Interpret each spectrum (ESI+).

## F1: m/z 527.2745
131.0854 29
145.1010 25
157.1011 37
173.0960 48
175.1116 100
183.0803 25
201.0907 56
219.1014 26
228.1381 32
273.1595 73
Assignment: Tentative composition C29H39N2O7+. Estimated probability 0.77. tR 303 s.
Peak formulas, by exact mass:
- m/z 273.1595 C16H21N2O2+
- m/z 228.1381 C15H18NO+
- m/z 219.1014 C13H15O3+
- m/z 201.0907 C13H13O2+
- m/z 183.0803 C13H11O+
- m/z 175.1116 C12H15O+
- m/z 173.0960 C12H13O+
- m/z 157.1011 C12H13+
- m/z 145.1010 C11H13+
- m/z 131.0854 C10H11+

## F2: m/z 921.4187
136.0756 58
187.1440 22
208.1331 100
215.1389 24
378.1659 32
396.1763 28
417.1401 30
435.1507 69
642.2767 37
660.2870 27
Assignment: Tentative composition C41H61N8O16+. Estimated probability 0.58. tR 303 s.
Chance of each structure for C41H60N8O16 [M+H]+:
- Sarpeptin A, CC(C)CCC=CC=CC(=O)NCC(=O)NCC(=O)NC(C(=O)NC(Cc1ccc(O)cc1)C(=O)NC(C(=O)NC(CC(C)C)C(=O)NC(C(N)=O)C(O)C(=O)O)C(C)O)C(O)C(=O)O: 0.33
- not listed: 0.67
Peak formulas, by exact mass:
- m/z 417.1401 C19H21N4O7+
- m/z 215.1389 C10H19N2O3+
- m/z 208.1331 C12H18NO2+
- m/z 187.1440 C9H19N2O2+
- m/z 136.0756 C8H10NO+

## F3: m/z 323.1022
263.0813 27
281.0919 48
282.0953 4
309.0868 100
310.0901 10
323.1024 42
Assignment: Tentatively COC(=O)c1cc2c([nH]c3ccccc32)c(-c2ccc(CO)o2)n1 (C18H14N2O4, [M+H]+). Estimated probability 0.63. tR 314 s.
Chance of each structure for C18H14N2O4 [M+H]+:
- COC(=O)c1cc2c([nH]c3ccccc32)c(-c2ccc(CO)o2)n1: 0.63
- not listed: 0.37
Peak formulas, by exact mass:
- m/z 323.1024 precursor
- m/z 309.0868 C17H13N2O4+ loss of CH2
- m/z 281.0919 C16H13N2O3+ loss of C2H2O
- m/z 263.0813 C16H11N2O2+ loss of C2H4O2

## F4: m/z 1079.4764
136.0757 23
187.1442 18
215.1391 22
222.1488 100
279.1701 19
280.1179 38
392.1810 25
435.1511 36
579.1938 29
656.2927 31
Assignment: By mass alone: 136.0757 C8H10NO+. Possible markers: 136.0757 (tyrosine immonium). No confident formula. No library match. tR 314 s.

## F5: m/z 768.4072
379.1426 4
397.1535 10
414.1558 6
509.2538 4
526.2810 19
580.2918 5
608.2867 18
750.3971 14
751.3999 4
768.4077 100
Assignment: Neutral losses: H2O to 750.3971. No confident formula. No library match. tR 333 s.

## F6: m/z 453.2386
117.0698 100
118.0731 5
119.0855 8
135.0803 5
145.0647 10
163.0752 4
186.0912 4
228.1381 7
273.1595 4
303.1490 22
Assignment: By mass alone: 135.0803 C9H11O+, 119.0855 C9H11+, 117.0698 C9H9+. Formula candidates: C26H33N2O5+ (94% of fragment height). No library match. tR 348 s.

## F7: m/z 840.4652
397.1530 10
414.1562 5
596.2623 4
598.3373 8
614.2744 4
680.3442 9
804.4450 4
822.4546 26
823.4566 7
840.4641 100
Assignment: Neutral losses: H2O to 822.4546, 2 H2O to 804.4450. No confident formula. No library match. tR 358 s.

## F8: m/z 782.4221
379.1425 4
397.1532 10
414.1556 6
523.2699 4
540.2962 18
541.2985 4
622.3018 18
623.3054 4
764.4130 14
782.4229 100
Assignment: Neutral losses: H2O to 764.4130. No confident formula. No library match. tR 361 s.

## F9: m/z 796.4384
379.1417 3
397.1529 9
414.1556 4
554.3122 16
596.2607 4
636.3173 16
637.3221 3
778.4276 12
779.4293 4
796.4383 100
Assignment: Neutral losses: H2O to 778.4276. No confident formula. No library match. tR 379 s.

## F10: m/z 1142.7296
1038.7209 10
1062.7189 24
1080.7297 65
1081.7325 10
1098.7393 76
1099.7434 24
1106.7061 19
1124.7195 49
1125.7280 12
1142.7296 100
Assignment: [M+H]+ of C59H103N3O18; a weak lead is Niphimycin, CNC(=N)NCCCC=CCCCC(C)CC(C)C1OC(=O)C(C)C(O)C=CC(C)C(O)CC(O)C(C)C(O)CCC(C)C(O)CC2(O)OC(CC(OC(=O)CC(=O)O)CC(O)CC(O)C(C)C(O)C=CC=CC1C)CC(O)C2O or something close to it. Likely class: Macrolides and analogues. Estimated probability 0.52. tR 382 s.
Chance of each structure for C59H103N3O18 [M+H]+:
- Niphimycin, CNC(=N)NCCCC=CCCCC(C)CC(C)C1OC(=O)C(C)C(O)C=CC(C)C(O)CC(O)C(C)C(O)CCC(C)C(O)CC2(O)OC(CC(OC(=O)CC(=O)O)CC(O)CC(O)C(C)C(O)C=CC=CC1C)CC(O)C2O: 0.25
- Scopafungin, CC(CCCC=CCCCN(C)C(=N)N)CC(C)C1OC(=O)C(C)C(O)C=CC(C)C(O)C(C)C(O)C(C)C(O)CCCC(O)CC2(O)OC(CC(OC(=O)CC(=O)O)CC(O)CC(O)C(C)C(O)C=CC=CC1C)CC(O)C2O: 0.21
- niphimycin C, CN=C(N)NCCCC=CCCCC(C)CC(C)C1OC(=O)C(C)C(O)C=CC(C)C(O)CC(O)C(C)C(O)CCC(C)C(O)CC2(O)OC(CC(O)CC(OC(=O)CC(=O)O)CC(O)C(C)C(O)C=CC=CC1C)CC(O)C2O: 0.11
- not listed: 0.43
Peak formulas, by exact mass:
- m/z 1142.7296 precursor
- m/z 1125.7280 C59H103N3O17+•
- m/z 1124.7195 C59H102N3O17+ loss of H2O
- m/z 1106.7061 C59H100N3O16+ loss of 2 H2O
- m/z 1098.7393 C58H104N3O16+ loss of CO2
- m/z 1080.7297 C58H102N3O15+ loss of CH2O3
- m/z 1062.7189 C58H100N3O14+ loss of CH4O4
- m/z 1038.7209 C56H100N3O14+ loss of C3H4O4

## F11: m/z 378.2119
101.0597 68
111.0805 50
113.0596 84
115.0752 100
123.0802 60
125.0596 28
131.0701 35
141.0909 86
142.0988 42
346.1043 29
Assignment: Tentative composition C17H32NO8+. Estimated probability 0.58. tR 384 s.
Peak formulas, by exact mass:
- m/z 141.0909 C8H13O2+
- m/z 131.0701 C6H11O3+
- m/z 125.0596 C7H9O2+
- m/z 123.0802 C8H11O+
- m/z 115.0752 C6H11O2+
- m/z 113.0596 C6H9O2+
- m/z 111.0805 C7H11O+
- m/z 101.0597 C5H9O2+

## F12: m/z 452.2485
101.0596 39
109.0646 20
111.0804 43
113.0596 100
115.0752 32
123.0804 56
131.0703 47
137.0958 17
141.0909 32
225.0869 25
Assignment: Tentative composition C20H38NO10+. Estimated probability 0.55. tR 396 s.
Peak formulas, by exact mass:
- m/z 141.0909 C8H13O2+
- m/z 137.0958 C9H13O+
- m/z 131.0703 C6H11O3+
- m/z 123.0804 C8H11O+
- m/z 115.0752 C6H11O2+
- m/z 113.0596 C6H9O2+
- m/z 111.0804 C7H11O+
- m/z 109.0646 C7H9O+
- m/z 101.0596 C5H9O2+

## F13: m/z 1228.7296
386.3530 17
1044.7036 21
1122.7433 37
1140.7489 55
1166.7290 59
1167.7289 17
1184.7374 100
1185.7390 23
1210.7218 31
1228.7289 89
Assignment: [M+H]+ of C62H105N3O21; a weak lead is Niphimycin E, CNC(=N)NCCCC=CCCCC(C)CC(C)C1OC(=O)C(C)C(O)C=CC(C)C(O)CC(O)C(C)C(O)CCC(C)C(OC(=O)CC(=O)O)CC2(O)OC(CC(OC(=O)CC(=O)O)CC(O)CC(O)C(C)C(O)C=CC=CC1C)CC(O)C2O or something close to it. Likely class: Carboxylic acids and derivatives. Estimated probability 0.51. tR 401 s.
Chance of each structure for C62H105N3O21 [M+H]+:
- 19-O-malonylniphimycin, CNC(=N)NCCCC=CCCCC(C)CC(C)C1OC(=O)C(C)C(O)C=CC(C)C(O)CC(O)C(C)C(O)CCC(C)C(O)CC2(O)OC(CC(OC(=O)CC(=O)O)CC(O)CC(O)C(C)C(O)C=CC=CC1C)CC(OC(=O)CC(=O)O)C2O: 0.16
- Niphimycin D, CN=C(N)NCCCC=CCCCC(C)CC(C)C1OC(=O)C(C)C(O)C=CC(C)C(O)CC(O)C(C)C(O)CCC(C)C(O)CC2(O)OC(CC(O)CC(OC(=O)CC(=O)O)CC(O)C(C)C(O)C=CC=CC1C)CC(OC(=O)CC(=O)O)C2O: 0.09
- Niphimycin E, CNC(=N)NCCCC=CCCCC(C)CC(C)C1OC(=O)C(C)C(O)C=CC(C)C(O)CC(O)C(C)C(O)CCC(C)C(OC(=O)CC(=O)O)CC2(O)OC(CC(OC(=O)CC(=O)O)CC(O)CC(O)C(C)C(O)C=CC=CC1C)CC(O)C2O: 0.04
- CNC(=N)NCCCC=CCCCC(C)CC(C)C1OC(=O)C(C)C(O)C=CC(C)C(O)CC(O)C(C)C(O)CCC(C)C(O)CC2(O)OC(CC(OC(=O)CC(=O)O)CC(O)CC(O)C(C)C(O)C=CC=CC1C)CC(O)C2OC(=O)CC(=O)O: 0.03
- not listed: 0.68
Peak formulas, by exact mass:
- m/z 1228.7289 precursor
- m/z 1210.7218 C62H104N3O20+ loss of H2O
- m/z 1184.7374 C61H106N3O19+ loss of CO2
- m/z 1166.7290 C61H104N3O18+ loss of CH2O3
- m/z 1140.7489 C60H106N3O17+ loss of C2O4
- m/z 1122.7433 C60H104N3O16+ loss of C2H2O5
- m/z 386.3530 C25H44N3+

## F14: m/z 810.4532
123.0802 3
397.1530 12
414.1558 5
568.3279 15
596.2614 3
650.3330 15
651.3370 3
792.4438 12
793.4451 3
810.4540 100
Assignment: Neutral losses: H2O to 792.4438. By mass alone: 123.0802 C8H11O+. No confident formula. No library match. tR 401 s.

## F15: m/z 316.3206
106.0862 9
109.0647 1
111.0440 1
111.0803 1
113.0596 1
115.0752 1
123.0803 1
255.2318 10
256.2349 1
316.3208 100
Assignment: By mass alone: 115.0752 C6H11O2+, 113.0596 C6H9O2+, 111.0803 C7H11O+, 111.0440 C6H7O2+, 109.0647 C7H9O+, 106.0862 C4H12NO2+. Formula candidates: C19H42NO2+ (64% of fragment height). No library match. tR 408 s.

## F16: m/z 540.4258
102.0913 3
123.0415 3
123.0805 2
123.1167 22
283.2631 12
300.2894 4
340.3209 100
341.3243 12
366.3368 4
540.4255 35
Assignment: Likely formula C31H57NO6 ([M+H]+, ion C31H58NO6+). Likely class: Fatty Acyls. Estimated probability 0.80. tR 454 s.
Chance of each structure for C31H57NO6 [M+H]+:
- CCCCCCCCCCCCCCCC(=O)OCCN1C(C)(C)CC(OC(=O)CCC(=O)O)CC1(C)C (in silico): 0.23
- not listed: 0.77
Peak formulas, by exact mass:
- m/z 540.4255 precursor
- m/z 366.3368 C23H44NO2+ loss of C8H14O4
- m/z 340.3209 C21H42NO2+
- m/z 300.2894 C18H38NO2+
- m/z 283.2631 C18H35O2+
- m/z 123.1167 C9H15+

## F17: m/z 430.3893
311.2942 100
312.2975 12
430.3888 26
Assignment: Tentative composition C25H52NO4+. Estimated probability 0.80. tR 456 s.
Chance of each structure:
- bis(2-hydroxyethyl)-methyl-(2-octadecanoyloxyethyl)azanium, CCCCCCCCCCCCCCCCCC(=O)OCC[N+](C)(CCO)CCO as [M]+: 0.23
- 2-(2-prop-2-enoxyethoxy)ethyl octadecanoate, C=CCOCCOCCOC(=O)CCCCCCCCCCCCCCCCC as [M+NH4]+: 0.07
- not listed: 0.70
Peak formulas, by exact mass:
- m/z 430.3888 precursor
- m/z 311.2942 C20H39O2+ loss of C5H13NO2

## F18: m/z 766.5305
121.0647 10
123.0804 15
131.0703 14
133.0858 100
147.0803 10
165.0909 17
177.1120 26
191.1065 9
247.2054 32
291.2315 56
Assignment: [M+NH4]+ of C39H72O13; a weak lead is CCCCCCCCCc1ccc(OCCOCCOCCOCCOCCOCCOCCOCCOCCOCCOCCOCCO)cc1 or something close to it. Likely class: Phenol ethers. Estimated probability 0.52. tR 458 s.
Chance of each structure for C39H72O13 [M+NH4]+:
- CCCCCCCCCc1ccc(OCCOCCOCCOCCOCCOCCOCCOCCOCCOCCOCCOCCO)cc1: 0.36
- CCC(C)CCC(CC)c1ccc(OCCOCCOCCOCCOCCOCCOCCOCCOCCOCCOCCOCCO)cc1: 0.04
- CCCCCCC(C)(C)c1ccc(OCCOCCOCCOCCOCCOCCOCCOCCOCCOCCOCCOCCO)cc1: 0.03
- not listed: 0.57
Peak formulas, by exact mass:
- m/z 291.2315 C19H31O2+
- m/z 247.2054 C17H27O+
- m/z 191.1065 C12H15O2+
- m/z 177.1120 C8H17O4+
- m/z 165.0909 C10H13O2+
- m/z 147.0803 C10H11O+
- m/z 133.0858 C6H13O3+
- m/z 131.0703 C6H11O3+
- m/z 123.0804 C8H11O+
- m/z 121.0647 C8H9O+

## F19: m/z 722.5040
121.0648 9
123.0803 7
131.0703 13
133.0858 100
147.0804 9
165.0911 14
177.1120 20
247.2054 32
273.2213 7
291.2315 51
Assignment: [M+NH4]+ of C37H68O12; a weak lead is CCCCCCCCCc1ccc(OCCOCCOCCOCCOCCOCCOCCOCCOCCOCCOCCO)cc1 or something close to it. Likely class: Phenol ethers. Estimated probability 0.53. tR 458 s.
Chance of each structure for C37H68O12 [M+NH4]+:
- CCCCCCCCCc1ccc(OCCOCCOCCOCCOCCOCCOCCOCCOCCOCCOCCO)cc1: 0.39
- CCCCCCC(C)(C)c1ccc(OCCOCCOCCOCCOCCOCCOCCOCCOCCOCCOCCO)cc1: 0.05
- CCC(C)CCC(CC)c1ccc(OCCOCCOCCOCCOCCOCCOCCOCCOCCOCCOCCO)cc1: 0.05
- CCCCCC(C)(CC)c1ccc(OCCOCCOCCOCCOCCOCCOCCOCCOCCOCCOCCO)cc1: 0.04
- not listed: 0.47
Peak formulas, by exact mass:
- m/z 291.2315 C19H31O2+
- m/z 273.2213 C19H29O+
- m/z 247.2054 C17H27O+
- m/z 177.1120 C8H17O4+
- m/z 165.0911 C10H13O2+
- m/z 147.0804 C10H11O+
- m/z 133.0858 C6H13O3+
- m/z 131.0703 C6H11O3+
- m/z 123.0803 C8H11O+
- m/z 121.0648 C8H9O+

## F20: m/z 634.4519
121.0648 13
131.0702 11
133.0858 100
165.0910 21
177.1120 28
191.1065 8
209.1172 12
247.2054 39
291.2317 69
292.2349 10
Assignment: Tentatively Nonoxynol-9, CCCCCCCCCc1ccc(OCCOCCOCCOCCOCCOCCOCCOCCOCCO)cc1 (C33H60O10, [M+NH4]+). Likely class: Phenol ethers. Estimated probability 0.52. tR 459 s.
Chance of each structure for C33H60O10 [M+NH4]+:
- Nonoxynol-9, CCCCCCCCCc1ccc(OCCOCCOCCOCCOCCOCCOCCOCCOCCO)cc1: 0.52
- CCC(C)CCC(CC)c1ccc(OCCOCCOCCOCCOCCOCCOCCOCCOCCO)cc1: 0.07
- CCC(C)CC(C)(CC)c1ccc(OCCOCCOCCOCCOCCOCCOCCOCCOCCO)cc1: 0.06
- CCCCCCC(C)(C)c1ccc(OCCOCCOCCOCCOCCOCCOCCOCCOCCO)cc1: 0.05
- not listed: 0.30
Peak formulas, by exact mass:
- m/z 291.2317 C19H31O2+
- m/z 247.2054 C17H27O+
- m/z 209.1172 C12H17O3+
- m/z 191.1065 C12H15O2+
- m/z 177.1120 C8H17O4+
- m/z 165.0910 C10H13O2+
- m/z 133.0858 C6H13O3+
- m/z 131.0702 C6H11O3+
- m/z 121.0648 C8H9O+

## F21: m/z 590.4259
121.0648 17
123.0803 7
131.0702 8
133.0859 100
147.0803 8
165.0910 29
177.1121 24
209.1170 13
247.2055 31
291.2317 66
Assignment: [M+NH4]+ of C31H56O9; a weak lead is CCCCCCCCCc1ccc(OCCOCCOCCOCCOCCOCCOCCOCCO)cc1 or something close to it. Estimated probability 0.52. tR 460 s.
Chance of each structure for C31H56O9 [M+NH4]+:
- CCCCCCCCCc1ccc(OCCOCCOCCOCCOCCOCCOCCOCCO)cc1: 0.32
- CCCCCCC(C)(C)c1ccc(OCCOCCOCCOCCOCCOCCOCCOCCO)cc1: 0.06
- CCC(C)CCC(CC)c1ccc(OCCOCCOCCOCCOCCOCCOCCOCCO)cc1: 0.04
- CCCCC(CCCC)c1ccc(OCCOCCOCCOCCOCCOCCOCCOCCO)cc1: 0.04
- CCCCCC(C)(CC)c1ccc(OCCOCCOCCOCCOCCOCCOCCOCCO)cc1: 0.03
- not listed: 0.51
Peak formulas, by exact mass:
- m/z 291.2317 C19H31O2+
- m/z 247.2055 C17H27O+
- m/z 209.1170 C12H17O3+
- m/z 165.0910 C10H13O2+
- m/z 147.0803 C10H11O+
- m/z 131.0702 C6H11O3+
- m/z 123.0803 C8H11O+
- m/z 121.0648 C8H9O+

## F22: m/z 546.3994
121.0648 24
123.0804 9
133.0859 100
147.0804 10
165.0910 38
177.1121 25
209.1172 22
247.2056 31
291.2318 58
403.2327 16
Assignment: [M+NH4]+ of C29H52O8; a weak lead is CCCCCCCCCc1ccc(OCCOCCOCCOCCOCCOCCOCCO)cc1 or something close to it. Estimated probability 0.51. tR 461 s.
Chance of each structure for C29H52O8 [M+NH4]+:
- CCCCCCCCCc1ccc(OCCOCCOCCOCCOCCOCCOCCO)cc1: 0.21
- CCCCCCC(C)(C)c1ccc(OCCOCCOCCOCCOCCOCCOCCO)cc1: 0.17
- not listed: 0.62
Peak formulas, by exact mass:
- m/z 403.2327 C20H35O8+ loss of C9H21N
- m/z 291.2318 C19H31O2+
- m/z 247.2056 C17H27O+
- m/z 209.1172 C12H17O3+
- m/z 165.0910 C10H13O2+
- m/z 147.0804 C10H11O+
- m/z 123.0804 C8H11O+
- m/z 121.0648 C8H9O+

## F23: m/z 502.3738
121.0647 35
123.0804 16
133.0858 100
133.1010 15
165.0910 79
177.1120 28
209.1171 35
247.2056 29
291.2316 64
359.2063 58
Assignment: [M+NH4]+ of C27H48O7; a weak lead is CCCCCCCCCc1ccc(OCCOCCOCCOCCOCCOCCO)cc1 or something close to it. Likely class: Benzene and substituted derivatives. Estimated probability 0.51. tR 462 s.
Chance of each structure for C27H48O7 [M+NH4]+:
- CCCCCCCCCc1ccc(OCCOCCOCCOCCOCCOCCO)cc1: 0.37
- CCCCCCC(C)(C)c1ccc(OCCOCCOCCOCCOCCOCCO)cc1: 0.29
- CCC(C)CCC(CC)c1ccc(OCCOCCOCCOCCOCCOCCO)cc1: 0.04
- not listed: 0.30
Peak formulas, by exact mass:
- m/z 359.2063 C18H31O7+ loss of C9H21N
- m/z 247.2056 C17H27O+
- m/z 209.1171 C12H17O3+
- m/z 165.0910 C10H13O2+
- m/z 133.1010 C10H13+
- m/z 123.0804 C8H11O+
- m/z 121.0647 C8H9O+

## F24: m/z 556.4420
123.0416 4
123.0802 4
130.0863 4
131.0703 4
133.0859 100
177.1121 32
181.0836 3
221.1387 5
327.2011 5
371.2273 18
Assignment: [M+NH4]+ of C28H58O9; a weak lead is Octaethylene glycol monododecyl ether, CCCCCCCCCCCCOCCOCCOCCOCCOCCOCCOCCOCCO or something close to it. Likely class: Organooxygen compounds. Estimated probability 0.67. tR 466 s.
Chance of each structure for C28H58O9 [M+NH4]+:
- Octaethylene glycol monododecyl ether, CCCCCCCCCCCCOCCOCCOCCOCCOCCOCCOCCOCCO: 0.67
- not listed: 0.33
Peak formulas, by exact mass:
- m/z 371.2273 C16H35O9+ loss of C12H27N
- m/z 327.2011 C14H31O8+
- m/z 221.1387 C10H21O5+
- m/z 177.1121 C8H17O4+
- m/z 133.0859 C6H13O3+
- m/z 123.0802 C8H11O+

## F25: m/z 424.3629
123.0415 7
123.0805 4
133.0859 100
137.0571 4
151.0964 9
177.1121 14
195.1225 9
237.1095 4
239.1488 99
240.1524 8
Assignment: Likely Laureth-5, CCCCCCCCCCCCOCCOCCOCCOCCOCCO or a close isomer (C22H46O6, [M+NH4]+). Likely class: Organooxygen compounds. Estimated probability 0.79. tR 469 s.
Chance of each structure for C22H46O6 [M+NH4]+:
- Laureth-5, CCCCCCCCCCCCOCCOCCOCCOCCOCCO: 0.44
- CCCCCCCCCCC(C)OCCOCCOCCOCCOCCO: 0.17
- CCCCCCCCCC(CC)OCCOCCOCCOCCOCCO: 0.04
- CCCCCCCC(CCCC)OCCOCCOCCOCCOCCO: 0.03
- not listed: 0.32
Peak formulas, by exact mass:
- m/z 239.1488 C10H23O6+ loss of C12H27N
- m/z 195.1225 C8H19O5+
- m/z 151.0964 C6H15O4+
- m/z 123.0805 C8H11O+

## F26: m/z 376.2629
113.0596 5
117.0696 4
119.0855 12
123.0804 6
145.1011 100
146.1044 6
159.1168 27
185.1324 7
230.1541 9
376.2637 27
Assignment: Tentative composition C26H34NO+. A better scan would help confirm this. Estimated probability 0.77. tR 477 s.
Peak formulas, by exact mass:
- m/z 376.2637 precursor
- m/z 230.1541 C15H20NO+ loss of C11H14
- m/z 185.1324 C14H17+ loss of C12H17NO
- m/z 159.1168 C12H15+
- m/z 145.1011 C11H13+
- m/z 123.0804 C8H11O+
- m/z 119.0855 C9H11+
- m/z 117.0696 C9H9+

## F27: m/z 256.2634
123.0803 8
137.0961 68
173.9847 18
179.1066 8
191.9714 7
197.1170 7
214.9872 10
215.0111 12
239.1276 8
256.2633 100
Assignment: No confident formula. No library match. tR 489 s.

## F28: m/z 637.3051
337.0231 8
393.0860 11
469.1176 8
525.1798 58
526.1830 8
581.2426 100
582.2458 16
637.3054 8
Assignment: Neutral losses: C4H8 to 581.2426. Formula candidates: C28H46N4NaO11+ (82% of fragment height). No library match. tR 496 s.

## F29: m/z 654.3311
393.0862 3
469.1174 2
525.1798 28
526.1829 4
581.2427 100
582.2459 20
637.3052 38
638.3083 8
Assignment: Tentative composition C33H54NO8P2+. This spectrum alone may not be enough to confirm it. Estimated probability 0.68. tR 498 s.
Chance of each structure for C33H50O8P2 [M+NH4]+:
- CC(C)(C)c1ccc(OP2(=O)OCC3(CO2)COP(=O)(Oc2ccc(C(C)(C)C)cc2C(C)(C)C)OC3)c(C(C)(C)C)c1: 0.34
- not listed: 0.66
Peak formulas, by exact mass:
- m/z 637.3052 C33H51O8P2+ loss of NH3
- m/z 581.2427 C29H43O8P2+ loss of C4H11N
- m/z 525.1798 C25H35O8P2+ loss of C8H19N

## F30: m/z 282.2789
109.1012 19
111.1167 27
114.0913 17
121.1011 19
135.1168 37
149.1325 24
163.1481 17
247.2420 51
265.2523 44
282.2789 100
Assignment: Tentatively the lipid FA 18:1 amide (C18H35NO, [M+H]+). Estimated probability 0.51. tR 498 s.
Peak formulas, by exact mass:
- m/z 282.2789 precursor
- m/z 265.2523 C18H33O+ loss of NH3
- m/z 247.2420 C18H31+ loss of H2O + NH3
- m/z 149.1325 C11H17+ loss of C7H19NO
- m/z 135.1168 C10H15+ loss of C8H21NO
- m/z 121.1011 C9H13+ loss of C9H23NO
- m/z 114.0913 C6H12NO+ loss of C12H24
- m/z 111.1167 C8H15+ loss of C10H21NO
- m/z 109.1012 C8H13+ loss of C10H23NO

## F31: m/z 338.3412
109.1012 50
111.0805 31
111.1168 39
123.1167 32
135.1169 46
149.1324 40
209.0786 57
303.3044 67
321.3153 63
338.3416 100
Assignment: Tentatively the lipid FA 22:1 amide (C22H43NO, [M+H]+). Estimated probability 0.59. tR 503 s.
Peak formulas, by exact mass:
- m/z 338.3416 precursor
- m/z 321.3153 C22H41O+ loss of NH3
- m/z 303.3044 C22H39+ loss of H2O + NH3
- m/z 149.1324 C11H17+ loss of C11H27NO
- m/z 135.1169 C10H15+
- m/z 123.1167 C9H15+
- m/z 111.1168 C8H15+
- m/z 111.0805 C7H11O+
- m/z 109.1012 C8H13+

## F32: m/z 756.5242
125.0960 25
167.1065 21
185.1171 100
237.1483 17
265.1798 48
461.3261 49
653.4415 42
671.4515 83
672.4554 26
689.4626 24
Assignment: [M+NH4]+ of C41H70O11; a weak lead is COCC1(O)OC(C2CC(C)C(C3(C)CCC(C4(C)CC(C)C5(OC(CC6CCC(C)C(C(C)C(=O)O)O6)CC(OC)C5C)O4)O3)O2)C(C)CC1C or something close to it. Estimated probability 0.51. tR 523 s.
Chance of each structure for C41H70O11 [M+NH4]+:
- COC(=O)C(C)C1OC(CC2CC(OC)C(C)C3(O2)OC(C)(C2CCC(C)(C4OC(C5OC(O)(CO)C(C)CC5C)CC4C)O2)CC3C)CCC1C (in silico): 0.06
- COC1CC(CC2CCC(C)C(C(C)C(=O)O)O2)OC2(OC(C)(C3CCC(C)(C4OC(C5OC(CO)(OC)C(C)CC5C)CC4C)O3)CC2C)C1C: 0.05
- COCC1(O)OC(C2CC(C)C(C3(C)CCC(C4(C)CC(C)C5(OC(CC6CCC(C)C(C(C)C(=O)O)O6)CC(OC)C5C)O4)O3)O2)C(C)CC1C: 0.04
- not listed: 0.85
Peak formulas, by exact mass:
- m/z 689.4626 C40H65O9+ loss of CH9NO2
- m/z 671.4515 C40H63O8+ loss of CH11NO3
- m/z 653.4415 C40H61O7+ loss of CH13NO4
- m/z 461.3261 C28H45O5+
- m/z 265.1798 C16H25O3+
- m/z 237.1483 C14H21O3+
- m/z 185.1171 C10H17O3+
- m/z 167.1065 C10H15O2+
- m/z 125.0960 C8H13O+

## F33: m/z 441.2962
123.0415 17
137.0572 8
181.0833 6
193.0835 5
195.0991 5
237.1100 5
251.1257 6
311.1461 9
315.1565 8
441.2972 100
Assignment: Tentative composition C26H42NaO4+. A better scan would help confirm this. Estimated probability 0.84. tR 535 s.
Chance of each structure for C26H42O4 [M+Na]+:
- Diisononyl phthalate, CC(C)CCCCCCOC(=O)c1ccccc1C(=O)OCCCCCCC(C)C: 0.38
- not listed: 0.62
Peak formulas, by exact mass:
- m/z 441.2972 precursor
- m/z 315.1565 C17H24NaO4+ loss of C9H18
- m/z 251.1257 C12H20NaO4+ loss of C14H22
- m/z 237.1100 C11H18NaO4+
- m/z 195.0991 C9H16NaO3+
- m/z 193.0835 C9H14NaO3+
- m/z 181.0833 C8H14NaO3+
- m/z 137.0572 C6H10NaO2+
- m/z 123.0415 C5H8NaO2+

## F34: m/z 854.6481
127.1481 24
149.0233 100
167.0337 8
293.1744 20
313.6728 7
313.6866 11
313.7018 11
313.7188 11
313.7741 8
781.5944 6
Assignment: Tentative composition C52H88NO8+. This ion alone may not settle the call. Estimated probability 0.65. tR 537 s.
Peak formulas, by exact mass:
- m/z 293.1744 C17H25O4+
- m/z 167.0337 C8H7O4+
- m/z 149.0233 C8H5O3+
- m/z 127.1481 C9H19+

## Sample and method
Species: Streptomyces sp.
Acquired on: Q Exactive
Study design: Culture extracts of about 100 Streptomyces strains grown on ISP-2 agar medium were profiled by untargeted LC-MS/MS to expand public MS/MS data on actinomycete natural products. The design is a survey of many strains, with no treatment comparison.
Method: C18 reversed phase, positive mode DDA, Q Exactive
Material: culture extract
Time: 14 days
Extract: methanol
Medium: ISP-2 agar
Study: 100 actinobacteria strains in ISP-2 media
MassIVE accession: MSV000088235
